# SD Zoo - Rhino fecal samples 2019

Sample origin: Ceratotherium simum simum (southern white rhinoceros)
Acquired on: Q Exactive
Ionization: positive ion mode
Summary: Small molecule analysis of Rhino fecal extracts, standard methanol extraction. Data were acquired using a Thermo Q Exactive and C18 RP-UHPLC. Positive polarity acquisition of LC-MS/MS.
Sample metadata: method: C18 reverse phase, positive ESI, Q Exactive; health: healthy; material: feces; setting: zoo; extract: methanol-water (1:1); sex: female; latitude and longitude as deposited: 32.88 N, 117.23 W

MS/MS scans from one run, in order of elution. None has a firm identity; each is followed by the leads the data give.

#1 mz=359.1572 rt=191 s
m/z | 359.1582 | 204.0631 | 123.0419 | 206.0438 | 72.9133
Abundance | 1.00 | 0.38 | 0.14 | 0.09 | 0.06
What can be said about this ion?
Ion formula probably C17H24N2NaO5+. This scan alone may not settle the call.
Peak assignments: 123.0419: C5H8NaO2+; 204.0631: C9H11NNaO3+ loss of C8H13NO2; 359.1582: C17H24N2NaO5+ (precursor)

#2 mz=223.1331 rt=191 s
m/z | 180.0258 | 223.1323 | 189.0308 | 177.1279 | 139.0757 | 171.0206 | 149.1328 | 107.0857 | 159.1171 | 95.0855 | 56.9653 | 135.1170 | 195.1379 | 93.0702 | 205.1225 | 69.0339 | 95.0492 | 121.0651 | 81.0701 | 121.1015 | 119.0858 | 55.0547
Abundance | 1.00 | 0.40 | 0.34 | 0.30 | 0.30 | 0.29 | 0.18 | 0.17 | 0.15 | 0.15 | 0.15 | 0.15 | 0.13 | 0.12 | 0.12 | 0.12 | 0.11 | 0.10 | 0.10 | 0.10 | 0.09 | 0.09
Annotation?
The ion is C13H19O3+.
Peak assignments: 55.0547: C4H7+ loss of C9H12O3; 69.0339: C4H5O+ loss of C9H14O2; 81.0701: C6H9+ loss of C7H10O3; 93.0702: C7H9+ loss of C6H10O3; 95.0492: C6H7O+ loss of C7H12O2; 95.0855: C7H11+ loss of C6H8O3; 107.0857: C8H11+ loss of C5H8O3; 119.0858: C9H11+ loss of C4H8O3; 121.0651: C8H9O+ loss of C5H10O2; 121.1015: C9H13+ loss of C4H6O3; 135.1170: C10H15+ loss of C3H4O3; 139.0757: C8H11O2+ loss of C5H8O; 149.1328: C11H17+ loss of C2H2O3; 159.1171: C12H15+ loss of CH2O2 + H2O; 177.1279: C12H17O+ loss of CH2O2; 195.1379: C12H19O2+ loss of CO; 205.1225: C13H17O2+ loss of H2O; 223.1323: C13H19O3+ (precursor)

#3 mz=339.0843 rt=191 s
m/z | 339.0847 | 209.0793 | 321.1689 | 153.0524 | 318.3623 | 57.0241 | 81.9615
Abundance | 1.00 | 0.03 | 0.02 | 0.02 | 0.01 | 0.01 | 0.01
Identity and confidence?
Ion formula probably C17H16NaO6+. This scan alone may not settle the call.

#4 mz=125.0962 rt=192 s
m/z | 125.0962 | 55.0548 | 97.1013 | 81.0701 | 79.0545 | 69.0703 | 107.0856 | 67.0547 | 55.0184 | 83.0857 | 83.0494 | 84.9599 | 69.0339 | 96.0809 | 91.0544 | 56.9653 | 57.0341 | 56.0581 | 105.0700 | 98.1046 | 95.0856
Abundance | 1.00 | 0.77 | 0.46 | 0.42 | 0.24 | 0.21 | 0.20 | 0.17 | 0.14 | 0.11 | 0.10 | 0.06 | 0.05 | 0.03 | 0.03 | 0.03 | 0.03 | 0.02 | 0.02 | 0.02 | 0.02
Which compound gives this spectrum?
Ion C8H13O+, likely [M+H]+ of C8H12O; structure open.
Peak assignments: 55.0184: C3H3O+ loss of C5H10; 55.0548: C4H7+ loss of C4H6O; 67.0547: C5H7+ loss of C3H6O; 69.0339: C4H5O+ loss of C4H8; 69.0703: C5H9+ loss of C3H4O; 79.0545: C6H7+ loss of C2H6O; 81.0701: C6H9+ loss of C2H4O; 83.0494: C5H7O+ loss of C3H6; 83.0857: C6H11+ loss of C2H2O; 91.0544: C7H7+ loss of CH6O; 97.1013: C7H13+ loss of CO; 107.0856: C8H11+ loss of H2O; 125.0962: C8H13O+ (precursor)

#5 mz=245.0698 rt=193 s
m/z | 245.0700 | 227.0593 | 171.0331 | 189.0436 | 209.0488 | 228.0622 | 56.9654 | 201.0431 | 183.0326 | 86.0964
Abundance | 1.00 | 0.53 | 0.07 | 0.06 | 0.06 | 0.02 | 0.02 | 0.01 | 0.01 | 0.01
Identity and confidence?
Likely metal adduct ion.

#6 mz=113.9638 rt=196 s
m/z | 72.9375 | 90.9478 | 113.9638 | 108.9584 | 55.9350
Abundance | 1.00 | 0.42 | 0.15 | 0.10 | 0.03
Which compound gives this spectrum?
Reads as iron adduct ion (FeC2H4NO+).

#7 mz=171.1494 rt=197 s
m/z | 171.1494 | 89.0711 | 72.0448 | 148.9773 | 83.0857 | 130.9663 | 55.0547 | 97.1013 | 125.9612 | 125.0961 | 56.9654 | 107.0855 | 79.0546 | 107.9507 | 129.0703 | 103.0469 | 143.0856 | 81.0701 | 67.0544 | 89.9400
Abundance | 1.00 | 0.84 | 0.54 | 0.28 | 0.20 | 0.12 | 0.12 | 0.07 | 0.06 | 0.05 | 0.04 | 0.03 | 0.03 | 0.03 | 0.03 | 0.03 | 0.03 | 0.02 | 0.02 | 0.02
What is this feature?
Ion C9H19N2O+, likely [M+H]+ of C9H18N2O; structure open.
Chance of each structure for C9H18N2O [M+H]+: 0.49 3-Cyclohexyl-1,1-dimethylurea, CN(C)C(=O)NC1CCCCC1; 0.51 something else
Peak assignments: 55.0547: C4H7+ loss of C5H12N2O; 72.0448: C3H6NO+ loss of C6H13N; 79.0546: C6H7+ loss of C3H12N2O; 83.0857: C6H11+ loss of C3H8N2O; 89.0711: C3H9N2O+ loss of C6H10; 97.1013: C7H13+ loss of C2H6N2O; 107.0855: C8H11+ loss of CH8N2O; 125.0961: C8H13O+ loss of CH6N2; 171.1494: C9H19N2O+ (precursor)

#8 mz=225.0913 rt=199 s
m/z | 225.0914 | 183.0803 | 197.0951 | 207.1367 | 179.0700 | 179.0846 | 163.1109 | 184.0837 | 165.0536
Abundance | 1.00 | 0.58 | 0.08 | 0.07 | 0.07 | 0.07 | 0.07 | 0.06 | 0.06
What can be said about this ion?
Ion formula probably C15H13O2+.
Chance of each structure for C15H12O2 [M+H]+: 0.12 1-(1-hydroxy-4-prop-2-ynylnaphthalen-2-yl)ethanone, C#CCc1cc(C(C)=O)c(O)c2ccccc12; 0.88 something else
Peak assignments: 183.0803: C13H11O+ loss of C2H2O; 225.0914: C15H13O2+ (precursor)
